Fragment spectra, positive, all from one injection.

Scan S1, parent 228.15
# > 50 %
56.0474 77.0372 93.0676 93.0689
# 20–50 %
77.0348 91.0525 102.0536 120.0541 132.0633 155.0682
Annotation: No formula scored well. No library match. RT 5.9 min.

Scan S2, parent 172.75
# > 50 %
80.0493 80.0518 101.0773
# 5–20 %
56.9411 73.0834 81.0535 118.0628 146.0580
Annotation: Likely inorganic or metal-containing ion. A better scan would help confirm this. RT 5.9 min.

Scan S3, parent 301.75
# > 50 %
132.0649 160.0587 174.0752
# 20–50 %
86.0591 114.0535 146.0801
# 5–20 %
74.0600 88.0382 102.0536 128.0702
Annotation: Small ions: 74.0600 C3H8NO+. No formula scored well. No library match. RT 5.8 min.

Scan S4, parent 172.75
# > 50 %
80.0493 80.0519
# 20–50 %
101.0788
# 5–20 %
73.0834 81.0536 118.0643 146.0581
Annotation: Likely inorganic or metal-containing ion. A better scan would help confirm this. RT 5.9 min.

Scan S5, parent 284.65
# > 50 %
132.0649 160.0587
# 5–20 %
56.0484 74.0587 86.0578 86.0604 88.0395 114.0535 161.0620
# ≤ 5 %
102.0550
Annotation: No formula scored well. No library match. RT 5.9 min.

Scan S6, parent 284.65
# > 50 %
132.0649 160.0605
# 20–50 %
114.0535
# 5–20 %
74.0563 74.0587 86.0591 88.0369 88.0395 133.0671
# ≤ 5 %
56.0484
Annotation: No formula scored well. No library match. RT 5.8 min.

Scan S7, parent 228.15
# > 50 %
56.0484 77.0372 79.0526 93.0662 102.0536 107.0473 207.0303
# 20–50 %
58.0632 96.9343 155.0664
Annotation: No formula scored well. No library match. RT 5.8 min.

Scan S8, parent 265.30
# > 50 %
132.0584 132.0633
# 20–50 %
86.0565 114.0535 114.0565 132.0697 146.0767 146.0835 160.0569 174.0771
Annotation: No formula scored well. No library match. RT 5.8 min.

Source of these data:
Source given for the study: Water
Study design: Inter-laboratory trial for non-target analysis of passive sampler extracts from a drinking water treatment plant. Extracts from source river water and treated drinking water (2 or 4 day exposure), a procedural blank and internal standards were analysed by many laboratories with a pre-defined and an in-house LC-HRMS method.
Material: river water passive sampler extract
Method: in-house method, reversed-phase LC-HRMS
